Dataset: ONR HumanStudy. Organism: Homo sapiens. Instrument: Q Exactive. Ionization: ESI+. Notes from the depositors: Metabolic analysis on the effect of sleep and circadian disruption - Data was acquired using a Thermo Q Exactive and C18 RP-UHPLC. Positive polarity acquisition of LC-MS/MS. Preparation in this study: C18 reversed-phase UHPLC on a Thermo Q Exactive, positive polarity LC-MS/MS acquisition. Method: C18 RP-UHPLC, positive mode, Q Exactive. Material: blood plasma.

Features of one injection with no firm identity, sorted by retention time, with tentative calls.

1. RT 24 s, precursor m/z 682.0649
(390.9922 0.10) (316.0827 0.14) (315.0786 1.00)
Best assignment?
Candidate ion formulas, none certain: C28H21NNaO18+ (65% of fragment height).

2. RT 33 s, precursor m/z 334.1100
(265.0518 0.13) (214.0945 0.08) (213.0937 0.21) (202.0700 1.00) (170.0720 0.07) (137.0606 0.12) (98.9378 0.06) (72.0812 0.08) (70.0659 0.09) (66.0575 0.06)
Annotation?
Small ions: 137.0606 C8H9O2+, 72.0812 C4H10N+, 70.0659 C4H8N+.

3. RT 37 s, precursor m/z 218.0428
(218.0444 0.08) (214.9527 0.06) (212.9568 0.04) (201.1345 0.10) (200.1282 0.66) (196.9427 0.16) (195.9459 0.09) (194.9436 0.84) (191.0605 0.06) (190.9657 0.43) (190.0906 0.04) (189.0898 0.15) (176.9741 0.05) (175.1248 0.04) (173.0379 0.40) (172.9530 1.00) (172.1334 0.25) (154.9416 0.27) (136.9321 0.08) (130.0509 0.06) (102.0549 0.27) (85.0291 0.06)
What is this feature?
The ion is C9H9NNaO4+. This ion alone may not settle the call. Some main peaks are unassigned, so the spectrum may be mixed.

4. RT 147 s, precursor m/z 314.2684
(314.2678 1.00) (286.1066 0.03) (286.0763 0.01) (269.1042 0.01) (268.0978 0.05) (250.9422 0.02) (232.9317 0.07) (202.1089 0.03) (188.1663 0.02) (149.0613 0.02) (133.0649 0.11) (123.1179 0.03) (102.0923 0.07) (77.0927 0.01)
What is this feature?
Ion formula probably C18H36NO3+. This scan alone may not settle the call.

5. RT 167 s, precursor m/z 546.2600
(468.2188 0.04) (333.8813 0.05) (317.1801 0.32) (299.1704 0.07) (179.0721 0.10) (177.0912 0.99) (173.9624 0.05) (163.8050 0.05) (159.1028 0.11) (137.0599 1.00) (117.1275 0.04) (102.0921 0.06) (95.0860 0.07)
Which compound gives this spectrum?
Small ions: 102.0921 C5H12NO+, 95.0860 C7H11+.

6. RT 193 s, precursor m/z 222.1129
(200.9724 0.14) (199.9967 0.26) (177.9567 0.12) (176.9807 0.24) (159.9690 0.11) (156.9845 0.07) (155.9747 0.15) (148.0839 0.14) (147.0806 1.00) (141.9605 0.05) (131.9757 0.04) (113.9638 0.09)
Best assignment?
The ion is C12H16NO3+. Some main peaks are unassigned, so the spectrum may be mixed.

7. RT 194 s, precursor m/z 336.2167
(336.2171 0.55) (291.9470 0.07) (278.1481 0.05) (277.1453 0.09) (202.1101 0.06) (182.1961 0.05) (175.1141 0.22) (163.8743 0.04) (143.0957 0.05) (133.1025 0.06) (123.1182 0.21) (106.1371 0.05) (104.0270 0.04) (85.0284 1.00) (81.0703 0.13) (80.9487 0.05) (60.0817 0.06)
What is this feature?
Candidate ion formulas, none certain: C19H30NO4+ (31% of fragment height). Small ions: 85.0284 C4H5O2+, 81.0703 C6H9+, 60.0817 C3H10N+. Possible markers: 85.0284 (the acylcarnitine marker).

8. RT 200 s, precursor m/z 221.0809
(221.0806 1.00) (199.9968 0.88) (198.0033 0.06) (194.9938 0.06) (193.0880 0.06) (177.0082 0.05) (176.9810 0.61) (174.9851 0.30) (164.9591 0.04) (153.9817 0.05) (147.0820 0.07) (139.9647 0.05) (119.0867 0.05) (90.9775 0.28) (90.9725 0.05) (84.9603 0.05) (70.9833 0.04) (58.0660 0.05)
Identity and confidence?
Ion formula probably C12H13O4+. This ion alone may not settle the call. Some main peaks are unassigned, so the spectrum may be mixed.

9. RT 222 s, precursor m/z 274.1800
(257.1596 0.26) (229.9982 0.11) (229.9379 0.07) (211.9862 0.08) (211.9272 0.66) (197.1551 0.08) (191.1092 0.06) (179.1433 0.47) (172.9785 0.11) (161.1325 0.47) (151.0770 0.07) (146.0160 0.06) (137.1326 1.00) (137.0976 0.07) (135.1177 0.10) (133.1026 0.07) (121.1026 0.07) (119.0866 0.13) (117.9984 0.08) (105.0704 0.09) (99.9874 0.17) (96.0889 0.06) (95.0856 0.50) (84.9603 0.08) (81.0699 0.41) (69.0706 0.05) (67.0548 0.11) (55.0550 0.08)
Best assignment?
Ion formula probably C17H24NO2+.
Peak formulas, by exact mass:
  55.0550: C4H7+
  67.0548: C5H7+
  69.0706: C5H9+
  81.0699: C6H9+
  95.0856: C7H11+
  105.0704: C8H9+
  135.1177: C10H15+
  137.1326: C10H17+
  161.1325: C12H17+
  179.1433: C12H19O+

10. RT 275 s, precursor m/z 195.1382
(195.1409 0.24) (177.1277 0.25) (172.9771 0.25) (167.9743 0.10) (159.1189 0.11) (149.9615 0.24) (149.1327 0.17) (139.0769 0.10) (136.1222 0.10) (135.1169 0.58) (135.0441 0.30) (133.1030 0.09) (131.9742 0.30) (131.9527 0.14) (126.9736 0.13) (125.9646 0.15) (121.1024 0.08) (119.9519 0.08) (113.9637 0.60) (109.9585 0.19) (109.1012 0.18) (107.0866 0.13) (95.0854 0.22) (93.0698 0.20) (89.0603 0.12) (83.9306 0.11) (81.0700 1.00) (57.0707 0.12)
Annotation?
C12H19O2+; most likely C12H18O2 as [M+H]+. No structure assigned.

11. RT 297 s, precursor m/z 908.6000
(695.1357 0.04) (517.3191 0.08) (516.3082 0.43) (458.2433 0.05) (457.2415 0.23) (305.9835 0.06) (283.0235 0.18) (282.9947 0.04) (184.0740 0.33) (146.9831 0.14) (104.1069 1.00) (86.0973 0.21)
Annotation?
Ion formula probably C50H87NO11P+.
Peak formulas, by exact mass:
  86.0973: C5H12N+
  104.1069: C5H14NO+
  184.0740: C5H15NO4P+
  516.3082: C26H47NO7P+
  517.3191: C30H45O7+

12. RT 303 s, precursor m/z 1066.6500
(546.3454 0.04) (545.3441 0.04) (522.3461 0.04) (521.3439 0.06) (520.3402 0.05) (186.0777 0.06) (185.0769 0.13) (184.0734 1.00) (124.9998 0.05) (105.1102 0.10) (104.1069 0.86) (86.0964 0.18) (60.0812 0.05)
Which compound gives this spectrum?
Small ions: 104.1069 C5H14NO+, 86.0964 C5H12N+. Possible markers: 104.1069 (choline).

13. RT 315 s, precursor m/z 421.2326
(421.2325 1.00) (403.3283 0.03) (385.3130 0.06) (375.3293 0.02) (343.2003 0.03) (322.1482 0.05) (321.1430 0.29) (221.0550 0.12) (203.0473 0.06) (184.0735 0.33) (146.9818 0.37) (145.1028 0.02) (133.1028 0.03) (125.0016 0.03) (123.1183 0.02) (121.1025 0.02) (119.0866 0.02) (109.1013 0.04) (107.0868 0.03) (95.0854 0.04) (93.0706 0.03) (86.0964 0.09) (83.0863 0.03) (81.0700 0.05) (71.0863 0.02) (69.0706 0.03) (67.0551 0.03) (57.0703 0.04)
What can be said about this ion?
Small ions: 109.1013 C8H13+, 95.0854 C7H11+, 93.0706 C7H9+, 86.0964 C5H12N+, 83.0863 C6H11+, 81.0700 C6H9+, 71.0863 C5H11+, 69.0706 C5H9+, 67.0551 C5H7+, 57.0703 C4H9+.

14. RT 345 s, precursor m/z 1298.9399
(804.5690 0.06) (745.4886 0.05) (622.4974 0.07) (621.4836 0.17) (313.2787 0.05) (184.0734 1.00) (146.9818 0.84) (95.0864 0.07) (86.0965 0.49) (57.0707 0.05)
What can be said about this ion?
Small ions: 95.0864 C7H11+, 86.0965 C5H12N+, 57.0707 C4H9+.

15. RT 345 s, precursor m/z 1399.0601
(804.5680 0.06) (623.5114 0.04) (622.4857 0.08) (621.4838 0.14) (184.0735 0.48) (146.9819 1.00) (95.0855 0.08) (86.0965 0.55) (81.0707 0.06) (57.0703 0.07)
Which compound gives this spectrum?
Small ions: 95.0855 C7H11+, 86.0965 C5H12N+, 81.0707 C6H9+, 57.0703 C4H9+.
